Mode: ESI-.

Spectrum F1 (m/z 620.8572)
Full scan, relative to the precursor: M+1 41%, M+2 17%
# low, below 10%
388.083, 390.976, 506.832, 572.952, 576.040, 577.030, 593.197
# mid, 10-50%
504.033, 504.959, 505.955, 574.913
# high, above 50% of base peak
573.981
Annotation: Likely inorganic or metal-containing ion. Confidence 0.65. tR 9.9 min. Energy setting: 35.

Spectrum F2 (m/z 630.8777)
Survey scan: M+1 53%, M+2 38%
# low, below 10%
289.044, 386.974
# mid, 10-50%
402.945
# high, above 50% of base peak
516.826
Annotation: Likely inorganic or metal-containing ion. Confidence 0.65. tR 10.1 min. Energy setting: 35.

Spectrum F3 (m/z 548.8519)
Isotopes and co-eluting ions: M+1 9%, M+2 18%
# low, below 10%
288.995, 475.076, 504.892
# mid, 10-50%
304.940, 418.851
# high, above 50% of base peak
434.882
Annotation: Likely inorganic or metal-containing ion. Confidence 0.65. tR 10.1 min. Energy setting: 35.

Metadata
Listed for the study as a whole: Petroselinum crispum, blank sample
Acquired on: LTQ-FT (Thermo Fisher Scientific)
This injection: organism: Petroselinum crispum; tissue: shoot; cultivar: Paramount; treatment: cultivation shelf grown
Project: LC-MS analysis of parsley
